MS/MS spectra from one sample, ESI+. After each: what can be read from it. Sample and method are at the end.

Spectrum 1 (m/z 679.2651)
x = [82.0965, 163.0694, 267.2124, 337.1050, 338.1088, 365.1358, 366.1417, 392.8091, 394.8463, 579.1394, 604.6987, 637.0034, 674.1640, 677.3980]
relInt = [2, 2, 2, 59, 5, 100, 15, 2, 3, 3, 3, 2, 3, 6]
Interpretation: Formula candidates: C39H39N2O9+ 0.10. RT 6.4 min.

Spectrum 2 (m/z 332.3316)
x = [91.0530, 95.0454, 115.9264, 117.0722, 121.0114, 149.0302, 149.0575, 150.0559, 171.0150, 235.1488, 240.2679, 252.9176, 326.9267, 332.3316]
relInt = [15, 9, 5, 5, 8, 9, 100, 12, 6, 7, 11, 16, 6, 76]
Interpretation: Ion formula probably C23H42N+. Some main peaks are unassigned, so the spectrum may be mixed. RT 6.3 min.

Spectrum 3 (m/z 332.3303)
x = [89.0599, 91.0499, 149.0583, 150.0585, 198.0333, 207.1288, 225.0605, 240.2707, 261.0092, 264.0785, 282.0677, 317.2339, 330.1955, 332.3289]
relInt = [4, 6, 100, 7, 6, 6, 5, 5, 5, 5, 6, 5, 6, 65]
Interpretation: Ion formula probably C23H42N+. Some main peaks are unassigned, so the spectrum may be mixed. RT 6.3 min.

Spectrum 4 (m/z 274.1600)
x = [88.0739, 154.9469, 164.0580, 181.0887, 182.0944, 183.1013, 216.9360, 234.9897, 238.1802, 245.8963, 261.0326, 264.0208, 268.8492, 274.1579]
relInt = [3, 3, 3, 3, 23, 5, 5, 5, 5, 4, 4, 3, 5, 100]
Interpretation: Ion formula probably C20H20N+. This scan alone may not settle the call. RT 6.5 min.

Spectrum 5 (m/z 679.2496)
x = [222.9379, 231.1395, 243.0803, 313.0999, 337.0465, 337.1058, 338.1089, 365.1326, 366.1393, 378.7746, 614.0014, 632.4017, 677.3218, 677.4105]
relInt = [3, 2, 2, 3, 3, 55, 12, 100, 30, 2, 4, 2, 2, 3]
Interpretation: Formula candidates: C35H39N2O12+ 0.11. RT 6.9 min.

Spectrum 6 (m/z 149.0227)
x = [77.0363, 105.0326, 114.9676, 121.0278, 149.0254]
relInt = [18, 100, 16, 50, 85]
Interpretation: Ion formula probably C8H5O3+. RT 6.2 min.
Assigned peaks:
  121.0278 = C7H5O2+
  105.0326 = C7H5O+

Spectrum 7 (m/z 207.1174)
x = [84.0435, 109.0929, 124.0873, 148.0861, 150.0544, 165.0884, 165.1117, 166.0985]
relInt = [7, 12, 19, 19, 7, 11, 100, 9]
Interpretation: No confident match or formula. RT 7.5 min.

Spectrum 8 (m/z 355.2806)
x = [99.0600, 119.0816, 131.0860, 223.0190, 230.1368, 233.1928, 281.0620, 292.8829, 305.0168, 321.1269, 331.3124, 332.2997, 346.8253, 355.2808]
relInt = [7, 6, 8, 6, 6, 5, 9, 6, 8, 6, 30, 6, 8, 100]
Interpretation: Ion formula probably C19H40NaO4+. Another ion of the same compound would help confirm this. RT 6.8 min.

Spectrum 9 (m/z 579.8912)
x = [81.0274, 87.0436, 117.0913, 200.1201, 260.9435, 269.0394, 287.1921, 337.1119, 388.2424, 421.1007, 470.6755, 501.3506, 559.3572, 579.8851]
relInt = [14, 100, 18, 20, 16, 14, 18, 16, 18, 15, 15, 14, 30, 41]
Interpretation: By mass alone: 117.0913 C6H13O2+, 87.0436 C4H7O2+. RT 7.9 min.

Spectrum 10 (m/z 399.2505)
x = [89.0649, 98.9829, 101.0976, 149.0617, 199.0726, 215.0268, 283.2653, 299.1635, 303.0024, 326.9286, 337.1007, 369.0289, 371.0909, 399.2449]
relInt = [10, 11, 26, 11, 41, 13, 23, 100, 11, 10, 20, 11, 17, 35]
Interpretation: The ion is C18H40O7P+. RT 6.0 min.

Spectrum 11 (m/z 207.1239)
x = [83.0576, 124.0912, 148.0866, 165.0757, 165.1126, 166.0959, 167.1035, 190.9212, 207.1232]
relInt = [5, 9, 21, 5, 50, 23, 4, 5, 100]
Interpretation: The ion is C10H15N4O+. This scan alone may not settle the call. RT 7.5 min.
Assigned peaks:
  207.1232 = precursor
  165.1126 = C8H13N4+
  148.0866 = C8H10N3+

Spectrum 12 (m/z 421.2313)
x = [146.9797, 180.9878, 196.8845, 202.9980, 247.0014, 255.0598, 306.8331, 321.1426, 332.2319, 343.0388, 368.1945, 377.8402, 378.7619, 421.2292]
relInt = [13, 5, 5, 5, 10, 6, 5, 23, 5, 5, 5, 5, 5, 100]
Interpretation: [M+Na]+ of C18H39O7P; best candidate, uncertain: Tri(butoxyethyl)phosphate, CCCCOCCOP(=O)(OCCOCCCC)OCCOCCCC. RT 6.0 min.

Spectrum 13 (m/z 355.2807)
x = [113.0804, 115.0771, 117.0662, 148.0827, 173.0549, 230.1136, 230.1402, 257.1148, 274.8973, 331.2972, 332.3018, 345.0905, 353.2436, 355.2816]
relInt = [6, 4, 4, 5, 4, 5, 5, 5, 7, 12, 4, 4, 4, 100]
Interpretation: The ion is C19H40NaO4+. Another ion of the same compound would help confirm this. RT 6.7 min.

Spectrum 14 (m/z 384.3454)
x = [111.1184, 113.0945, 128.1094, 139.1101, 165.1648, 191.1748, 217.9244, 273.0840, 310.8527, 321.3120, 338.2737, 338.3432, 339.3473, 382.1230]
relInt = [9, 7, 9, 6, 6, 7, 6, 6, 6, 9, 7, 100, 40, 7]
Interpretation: The ion is C23H46NO3+. This scan alone may not settle the call. RT 7.7 min.
Assigned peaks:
  338.3432 = C22H44NO+

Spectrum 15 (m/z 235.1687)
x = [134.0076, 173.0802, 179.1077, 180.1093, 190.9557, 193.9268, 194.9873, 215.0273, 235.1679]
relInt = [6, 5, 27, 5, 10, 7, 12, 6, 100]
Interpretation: The ion is C15H23O2+. This scan alone may not settle the call. RT 5.8 min.

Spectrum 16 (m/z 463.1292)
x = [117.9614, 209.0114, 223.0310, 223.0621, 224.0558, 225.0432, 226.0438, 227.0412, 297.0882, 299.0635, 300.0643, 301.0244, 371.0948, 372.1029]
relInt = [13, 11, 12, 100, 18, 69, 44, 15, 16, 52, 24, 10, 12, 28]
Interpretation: Ion formula probably C23H22F3N2O3S+. RT 6.9 min.
Assigned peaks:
  372.1029 = C21H17F3NS+
  371.0948 = C21H16F3NS+•
  224.0558 = C8H12F2NO2S+

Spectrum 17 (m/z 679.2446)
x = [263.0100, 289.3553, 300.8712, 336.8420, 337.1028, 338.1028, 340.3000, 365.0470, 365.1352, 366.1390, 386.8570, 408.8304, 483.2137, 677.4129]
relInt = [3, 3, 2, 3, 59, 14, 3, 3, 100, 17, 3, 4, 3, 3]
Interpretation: No confident match or formula. RT 6.8 min.

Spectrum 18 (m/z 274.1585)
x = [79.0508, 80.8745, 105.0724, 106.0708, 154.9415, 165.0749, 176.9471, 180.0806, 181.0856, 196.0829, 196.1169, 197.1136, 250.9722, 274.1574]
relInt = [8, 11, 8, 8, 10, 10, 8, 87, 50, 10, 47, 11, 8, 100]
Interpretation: Ion formula probably C20H20N+. This scan alone may not settle the call. RT 6.7 min.

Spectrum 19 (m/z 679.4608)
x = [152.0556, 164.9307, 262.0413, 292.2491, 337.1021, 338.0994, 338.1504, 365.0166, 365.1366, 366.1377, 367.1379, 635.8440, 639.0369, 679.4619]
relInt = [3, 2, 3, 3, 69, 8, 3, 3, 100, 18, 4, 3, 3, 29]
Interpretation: Ion formula probably C33H68NaO12+. Another ion of the same compound would help confirm this. RT 5.2 min.

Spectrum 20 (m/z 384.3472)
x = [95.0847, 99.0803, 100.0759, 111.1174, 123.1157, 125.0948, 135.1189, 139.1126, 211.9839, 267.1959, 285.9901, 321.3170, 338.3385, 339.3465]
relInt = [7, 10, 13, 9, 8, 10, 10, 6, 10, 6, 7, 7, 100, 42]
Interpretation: C23H46NO3+; most likely C23H45NO3 as [M+H]+. No structure assigned. RT 7.6 min.

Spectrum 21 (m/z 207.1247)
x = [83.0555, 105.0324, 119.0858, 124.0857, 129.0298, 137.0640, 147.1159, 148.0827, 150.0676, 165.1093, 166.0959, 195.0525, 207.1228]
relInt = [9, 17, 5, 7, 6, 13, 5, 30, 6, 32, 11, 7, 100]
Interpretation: Ion formula probably C10H15N4O+. This scan alone may not settle the call. RT 6.5 min.

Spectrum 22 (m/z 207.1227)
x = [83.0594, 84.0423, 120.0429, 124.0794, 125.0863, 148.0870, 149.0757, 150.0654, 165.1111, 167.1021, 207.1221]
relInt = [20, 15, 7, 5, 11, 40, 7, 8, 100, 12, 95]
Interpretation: Losses from the precursor: C2H2O to 165.1111. By mass alone: 83.0594 C4H7N2+. RT 7.2 min.

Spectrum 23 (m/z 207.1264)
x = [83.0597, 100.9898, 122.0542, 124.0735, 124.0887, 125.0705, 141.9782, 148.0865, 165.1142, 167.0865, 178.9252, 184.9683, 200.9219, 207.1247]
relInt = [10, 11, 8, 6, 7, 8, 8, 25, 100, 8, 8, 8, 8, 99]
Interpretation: C10H15N4O+; most likely C10H14N4O as [M+H]+. No structure assigned. RT 6.6 min.

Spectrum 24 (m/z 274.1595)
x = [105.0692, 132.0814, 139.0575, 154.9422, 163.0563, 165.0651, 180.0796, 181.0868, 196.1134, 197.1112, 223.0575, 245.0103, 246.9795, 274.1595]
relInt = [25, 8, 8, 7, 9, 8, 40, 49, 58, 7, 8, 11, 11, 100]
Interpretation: Losses from the precursor: C6H6 to 196.1134. RT 6.7 min.

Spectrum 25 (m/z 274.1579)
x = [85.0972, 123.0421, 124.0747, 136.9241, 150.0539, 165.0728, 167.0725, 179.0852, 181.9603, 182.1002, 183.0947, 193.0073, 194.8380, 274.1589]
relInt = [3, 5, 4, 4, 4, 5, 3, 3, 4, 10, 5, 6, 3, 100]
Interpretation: Ion formula probably C20H20N+. This scan alone may not settle the call. RT 6.5 min.

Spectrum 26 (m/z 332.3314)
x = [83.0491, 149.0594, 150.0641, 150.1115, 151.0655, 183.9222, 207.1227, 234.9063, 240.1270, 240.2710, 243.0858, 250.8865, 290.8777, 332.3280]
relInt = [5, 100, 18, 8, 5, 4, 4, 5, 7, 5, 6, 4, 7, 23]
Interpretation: The ion is C23H42N+. This scan alone may not settle the call. Some main peaks are unassigned, so the spectrum may be mixed. RT 6.3 min.

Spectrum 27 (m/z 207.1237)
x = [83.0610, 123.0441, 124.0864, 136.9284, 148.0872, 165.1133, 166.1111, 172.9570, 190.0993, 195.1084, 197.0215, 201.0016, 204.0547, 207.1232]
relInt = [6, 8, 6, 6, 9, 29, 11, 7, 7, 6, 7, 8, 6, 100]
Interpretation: Ion formula probably C10H15N4O+. RT 6.3 min.

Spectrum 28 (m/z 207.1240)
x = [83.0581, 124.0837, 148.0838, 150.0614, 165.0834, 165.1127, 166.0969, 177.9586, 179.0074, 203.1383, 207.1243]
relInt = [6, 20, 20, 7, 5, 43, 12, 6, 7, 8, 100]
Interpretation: The ion is C10H15N4O+. This scan alone may not settle the call. RT 6.8 min.

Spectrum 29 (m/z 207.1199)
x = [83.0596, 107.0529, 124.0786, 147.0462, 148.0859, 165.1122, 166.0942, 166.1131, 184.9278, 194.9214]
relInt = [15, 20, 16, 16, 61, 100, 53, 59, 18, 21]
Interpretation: By mass alone: 83.0596 C4H7N2+. RT 6.6 min.

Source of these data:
Instrument: maXis
Run type: blank
Title: Danone fermentation study
